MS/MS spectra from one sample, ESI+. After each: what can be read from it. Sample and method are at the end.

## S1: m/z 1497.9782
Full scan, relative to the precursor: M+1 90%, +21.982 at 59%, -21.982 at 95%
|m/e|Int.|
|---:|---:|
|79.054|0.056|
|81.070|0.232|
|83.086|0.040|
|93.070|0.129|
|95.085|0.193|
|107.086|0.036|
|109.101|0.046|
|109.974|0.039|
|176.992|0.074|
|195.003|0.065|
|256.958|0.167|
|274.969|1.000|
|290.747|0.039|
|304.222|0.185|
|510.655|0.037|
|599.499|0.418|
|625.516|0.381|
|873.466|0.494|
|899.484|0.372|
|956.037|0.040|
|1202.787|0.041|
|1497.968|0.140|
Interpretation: Likely formula C83H144O17P2 ([M+Na]+, ion C83H144NaO17P2+). Eluted at 9.1 min. Collision energy 30.

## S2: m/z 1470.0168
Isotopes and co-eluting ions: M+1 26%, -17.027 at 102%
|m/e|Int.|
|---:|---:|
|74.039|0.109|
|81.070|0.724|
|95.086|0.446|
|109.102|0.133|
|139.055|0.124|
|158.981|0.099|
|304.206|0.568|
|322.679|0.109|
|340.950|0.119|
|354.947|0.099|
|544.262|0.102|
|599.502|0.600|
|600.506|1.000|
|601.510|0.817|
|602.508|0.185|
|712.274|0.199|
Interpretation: By mass alone: 109.102 C8H13+, 95.086 C7H11+, 81.070 C6H9+. No confident formula. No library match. Eluted at 9.0 min. Collision energy 30.

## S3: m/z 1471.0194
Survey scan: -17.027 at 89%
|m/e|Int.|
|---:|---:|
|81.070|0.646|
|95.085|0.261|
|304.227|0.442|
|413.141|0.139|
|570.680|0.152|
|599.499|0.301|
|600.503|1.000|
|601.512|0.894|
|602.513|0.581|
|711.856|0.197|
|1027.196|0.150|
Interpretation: By mass alone: 95.085 C7H11+, 81.070 C6H9+. No confident formula. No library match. Eluted at 8.9 min. Collision energy 30.

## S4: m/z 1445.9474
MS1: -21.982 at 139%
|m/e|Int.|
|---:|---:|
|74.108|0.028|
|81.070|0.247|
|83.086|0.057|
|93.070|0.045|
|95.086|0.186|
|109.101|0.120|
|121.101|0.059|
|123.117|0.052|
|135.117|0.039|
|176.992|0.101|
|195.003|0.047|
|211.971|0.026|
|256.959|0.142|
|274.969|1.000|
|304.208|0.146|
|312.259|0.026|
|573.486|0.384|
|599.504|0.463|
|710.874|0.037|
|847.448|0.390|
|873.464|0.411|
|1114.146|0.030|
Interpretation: Likely formula C79H140O17P2 ([M+Na]+, ion C79H140NaO17P2+). Eluted at 8.9 min. Collision energy 30.

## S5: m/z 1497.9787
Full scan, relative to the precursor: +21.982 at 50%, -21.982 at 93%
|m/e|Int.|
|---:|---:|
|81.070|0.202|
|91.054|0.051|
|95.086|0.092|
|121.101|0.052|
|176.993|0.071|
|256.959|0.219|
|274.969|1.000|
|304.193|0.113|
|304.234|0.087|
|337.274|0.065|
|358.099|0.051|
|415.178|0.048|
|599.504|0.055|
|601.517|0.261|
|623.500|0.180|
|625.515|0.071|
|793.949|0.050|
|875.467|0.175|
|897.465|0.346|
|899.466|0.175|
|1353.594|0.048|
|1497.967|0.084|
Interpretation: Tentative composition C83H144NaO17P2+. Eluted at 9.1 min. Collision energy 30.

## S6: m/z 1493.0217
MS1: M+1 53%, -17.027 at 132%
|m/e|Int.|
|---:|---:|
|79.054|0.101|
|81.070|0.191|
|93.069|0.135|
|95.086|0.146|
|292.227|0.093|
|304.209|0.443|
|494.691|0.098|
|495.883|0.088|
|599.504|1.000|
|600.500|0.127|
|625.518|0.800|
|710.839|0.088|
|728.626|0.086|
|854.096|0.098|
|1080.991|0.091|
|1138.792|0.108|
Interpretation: Tentative composition C83H148NO17P2+. Much of the strong signal is not assigned to this ion. Eluted at 9.0 min. Collision energy 30.

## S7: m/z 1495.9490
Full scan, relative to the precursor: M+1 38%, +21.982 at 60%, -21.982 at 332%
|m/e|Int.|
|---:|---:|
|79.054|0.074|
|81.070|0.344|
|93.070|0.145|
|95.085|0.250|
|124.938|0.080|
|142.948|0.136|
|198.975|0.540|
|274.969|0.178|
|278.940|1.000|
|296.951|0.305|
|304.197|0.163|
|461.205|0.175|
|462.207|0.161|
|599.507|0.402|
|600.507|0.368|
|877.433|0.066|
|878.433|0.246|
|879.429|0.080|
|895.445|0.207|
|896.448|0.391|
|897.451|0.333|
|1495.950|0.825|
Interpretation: By mass alone: 95.085 C7H11+, 93.070 C7H9+, 81.070 C6H9+. No confident formula. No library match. Eluted at 8.9 min. Collision energy 30.

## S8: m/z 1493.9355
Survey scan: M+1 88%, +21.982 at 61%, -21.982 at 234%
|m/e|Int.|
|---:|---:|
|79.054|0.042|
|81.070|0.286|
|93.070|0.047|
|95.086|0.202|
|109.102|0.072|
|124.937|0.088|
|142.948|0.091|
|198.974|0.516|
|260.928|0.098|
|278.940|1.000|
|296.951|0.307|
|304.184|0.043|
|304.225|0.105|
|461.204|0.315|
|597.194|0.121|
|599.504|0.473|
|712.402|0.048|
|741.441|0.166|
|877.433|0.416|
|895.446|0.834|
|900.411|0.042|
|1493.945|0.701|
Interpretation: By mass alone: 109.102 C8H13+, 95.086 C7H11+, 81.070 C6H9+. No confident formula. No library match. Eluted at 8.8 min. Collision energy 30.

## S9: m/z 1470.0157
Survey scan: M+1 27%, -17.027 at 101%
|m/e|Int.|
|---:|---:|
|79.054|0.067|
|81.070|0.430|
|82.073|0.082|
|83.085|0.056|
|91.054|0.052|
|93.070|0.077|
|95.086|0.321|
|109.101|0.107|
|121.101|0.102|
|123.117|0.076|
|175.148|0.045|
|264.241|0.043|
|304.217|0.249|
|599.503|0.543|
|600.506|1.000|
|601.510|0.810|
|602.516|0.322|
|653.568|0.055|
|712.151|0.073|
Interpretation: By mass alone: 109.101 C8H13+, 95.086 C7H11+, 81.070 C6H9+. No confident formula. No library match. Eluted at 8.9 min. Collision energy 30.

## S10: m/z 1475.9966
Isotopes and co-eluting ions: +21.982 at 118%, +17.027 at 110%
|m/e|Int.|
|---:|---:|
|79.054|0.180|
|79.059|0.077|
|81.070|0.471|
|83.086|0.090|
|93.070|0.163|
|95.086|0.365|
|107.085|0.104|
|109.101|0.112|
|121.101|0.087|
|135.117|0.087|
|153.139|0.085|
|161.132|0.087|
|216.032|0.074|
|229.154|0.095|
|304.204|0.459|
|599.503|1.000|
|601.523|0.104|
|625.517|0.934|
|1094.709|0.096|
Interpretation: Tentative composition C83H145O17P2+. Another ion of the same compound would help confirm this. Much of the strong signal is not assigned to this ion. Eluted at 9.1 min. Collision energy 30.

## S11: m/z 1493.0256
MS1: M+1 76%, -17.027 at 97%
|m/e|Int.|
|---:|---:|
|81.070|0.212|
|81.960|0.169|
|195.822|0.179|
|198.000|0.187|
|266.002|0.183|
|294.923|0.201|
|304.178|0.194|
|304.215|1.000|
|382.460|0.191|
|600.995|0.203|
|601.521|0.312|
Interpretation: A weak lead: CL 74:9, C83H144O17P2, [M+NH4]+. A better scan would help confirm this. Eluted at 9.1 min. Collision energy 30.

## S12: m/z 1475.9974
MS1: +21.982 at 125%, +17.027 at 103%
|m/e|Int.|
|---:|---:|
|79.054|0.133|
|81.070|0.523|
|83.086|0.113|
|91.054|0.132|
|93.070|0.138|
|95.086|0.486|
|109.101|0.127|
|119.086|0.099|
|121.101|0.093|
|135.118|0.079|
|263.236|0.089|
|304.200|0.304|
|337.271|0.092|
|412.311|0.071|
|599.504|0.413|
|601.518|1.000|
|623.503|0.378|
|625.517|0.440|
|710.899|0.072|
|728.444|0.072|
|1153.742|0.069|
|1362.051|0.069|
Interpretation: Tentative composition C83H145O17P2+. A better scan would help confirm this. Much of the strong signal is not assigned to this ion. Eluted at 9.1 min. Collision energy 30.

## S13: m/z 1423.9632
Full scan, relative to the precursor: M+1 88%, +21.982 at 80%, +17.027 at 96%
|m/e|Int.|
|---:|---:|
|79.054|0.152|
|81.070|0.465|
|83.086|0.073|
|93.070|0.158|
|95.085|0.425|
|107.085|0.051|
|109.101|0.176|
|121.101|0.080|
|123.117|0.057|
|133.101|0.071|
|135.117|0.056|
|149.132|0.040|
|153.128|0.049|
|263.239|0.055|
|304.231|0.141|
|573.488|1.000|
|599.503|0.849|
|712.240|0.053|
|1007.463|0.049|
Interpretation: The ion is C79H141O17P2+. Much of the strong signal is not assigned to this ion. Eluted at 8.9 min. Collision energy 30.

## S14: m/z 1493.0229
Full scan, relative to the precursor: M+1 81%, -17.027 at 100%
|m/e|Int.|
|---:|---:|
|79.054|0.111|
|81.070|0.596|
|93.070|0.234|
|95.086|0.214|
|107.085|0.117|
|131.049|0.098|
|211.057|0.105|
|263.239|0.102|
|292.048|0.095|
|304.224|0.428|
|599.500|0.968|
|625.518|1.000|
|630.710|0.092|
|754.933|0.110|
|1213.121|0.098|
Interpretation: Tentative composition C83H148NO17P2+. Much of the strong signal is not assigned to this ion. Eluted at 9.0 min. Collision energy 30.

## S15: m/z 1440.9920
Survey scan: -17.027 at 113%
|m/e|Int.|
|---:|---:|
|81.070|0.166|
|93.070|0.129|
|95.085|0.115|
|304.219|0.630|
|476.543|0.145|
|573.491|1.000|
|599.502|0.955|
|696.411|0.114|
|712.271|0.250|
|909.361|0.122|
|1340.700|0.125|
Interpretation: Tentative composition C79H144NO17P2+. Much of the strong signal is not assigned to this ion. Eluted at 8.9 min. Collision energy 30.

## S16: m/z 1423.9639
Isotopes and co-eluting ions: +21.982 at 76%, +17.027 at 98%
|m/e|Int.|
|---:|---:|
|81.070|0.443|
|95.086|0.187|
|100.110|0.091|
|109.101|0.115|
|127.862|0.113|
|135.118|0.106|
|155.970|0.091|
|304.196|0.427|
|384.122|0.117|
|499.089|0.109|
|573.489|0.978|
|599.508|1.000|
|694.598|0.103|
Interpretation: The ion is C79H141O17P2+. Much of the strong signal is not assigned to this ion. Eluted at 9.0 min. Collision energy 30.

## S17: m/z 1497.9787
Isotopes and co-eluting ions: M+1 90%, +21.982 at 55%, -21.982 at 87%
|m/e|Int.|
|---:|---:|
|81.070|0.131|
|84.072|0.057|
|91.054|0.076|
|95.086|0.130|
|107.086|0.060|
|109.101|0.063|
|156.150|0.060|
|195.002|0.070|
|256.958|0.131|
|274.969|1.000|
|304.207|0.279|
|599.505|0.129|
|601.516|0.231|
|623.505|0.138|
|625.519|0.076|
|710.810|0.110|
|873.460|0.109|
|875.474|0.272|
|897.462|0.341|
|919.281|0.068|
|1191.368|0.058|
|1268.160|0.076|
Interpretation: Tentative composition C83H144NaO17P2+. Eluted at 9.1 min. Collision energy 30.

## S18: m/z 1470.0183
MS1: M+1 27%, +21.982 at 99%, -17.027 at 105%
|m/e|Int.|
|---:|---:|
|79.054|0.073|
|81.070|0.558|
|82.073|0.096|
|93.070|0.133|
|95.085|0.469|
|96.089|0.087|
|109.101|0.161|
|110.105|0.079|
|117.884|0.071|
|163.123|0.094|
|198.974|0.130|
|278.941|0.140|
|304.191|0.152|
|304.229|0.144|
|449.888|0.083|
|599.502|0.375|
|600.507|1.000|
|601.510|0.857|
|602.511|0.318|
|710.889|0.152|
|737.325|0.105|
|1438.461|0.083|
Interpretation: By mass alone: 109.101 C8H13+, 95.085 C7H11+, 81.070 C6H9+. No confident formula. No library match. Eluted at 8.9 min. Collision energy 30.

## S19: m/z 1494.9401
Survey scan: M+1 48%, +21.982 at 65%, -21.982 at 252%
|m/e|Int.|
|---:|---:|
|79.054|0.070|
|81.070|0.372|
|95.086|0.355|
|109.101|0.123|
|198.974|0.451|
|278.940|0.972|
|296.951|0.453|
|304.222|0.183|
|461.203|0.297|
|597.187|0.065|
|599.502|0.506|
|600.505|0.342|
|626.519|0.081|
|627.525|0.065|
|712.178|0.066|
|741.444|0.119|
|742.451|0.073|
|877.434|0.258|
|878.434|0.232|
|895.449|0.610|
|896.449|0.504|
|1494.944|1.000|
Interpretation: By mass alone: 109.101 C8H13+, 95.086 C7H11+, 81.070 C6H9+. No confident formula. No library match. Eluted at 9.0 min. Collision energy 30.

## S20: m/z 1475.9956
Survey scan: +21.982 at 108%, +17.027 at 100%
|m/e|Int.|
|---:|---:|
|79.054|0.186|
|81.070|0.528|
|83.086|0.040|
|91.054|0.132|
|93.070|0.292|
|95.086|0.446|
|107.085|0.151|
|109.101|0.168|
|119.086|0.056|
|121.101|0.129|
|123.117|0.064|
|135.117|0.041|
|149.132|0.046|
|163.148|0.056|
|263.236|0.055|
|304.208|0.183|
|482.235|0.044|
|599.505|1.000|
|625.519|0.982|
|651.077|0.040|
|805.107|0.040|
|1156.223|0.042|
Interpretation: Tentative composition C83H145O17P2+. Eluted at 9.0 min. Collision energy 30.

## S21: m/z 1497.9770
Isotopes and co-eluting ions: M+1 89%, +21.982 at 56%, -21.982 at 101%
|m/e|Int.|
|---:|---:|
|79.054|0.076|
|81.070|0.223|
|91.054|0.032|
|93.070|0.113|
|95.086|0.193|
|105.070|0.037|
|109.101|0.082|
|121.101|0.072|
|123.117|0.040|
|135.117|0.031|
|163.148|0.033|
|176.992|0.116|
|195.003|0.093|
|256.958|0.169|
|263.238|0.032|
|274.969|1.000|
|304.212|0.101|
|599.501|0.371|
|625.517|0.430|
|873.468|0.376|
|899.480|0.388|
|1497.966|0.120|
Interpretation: Likely formula C83H144O17P2 ([M+Na]+, ion C83H144NaO17P2+). Eluted at 9.0 min. Collision energy 30.

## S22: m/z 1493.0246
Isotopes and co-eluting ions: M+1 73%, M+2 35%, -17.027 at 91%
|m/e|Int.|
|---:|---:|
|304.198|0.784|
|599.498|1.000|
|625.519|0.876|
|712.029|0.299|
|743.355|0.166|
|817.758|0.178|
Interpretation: Tentative composition C83H148NO17P2+. Much of the strong signal is not assigned to this ion. Eluted at 9.1 min. Collision energy 30.

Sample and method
Organism or sample type: Homo sapiens
Mass spectrometer: Thermo Q Exactive HF hybrid Orbitrap
Mass range: highmz
Genotype: wild type
Treatment: fatty acid supplementation
Method: reversed phase C18, positive mode
Time: 12 days
Material: iPSC-derived cardiomyocytes
Project: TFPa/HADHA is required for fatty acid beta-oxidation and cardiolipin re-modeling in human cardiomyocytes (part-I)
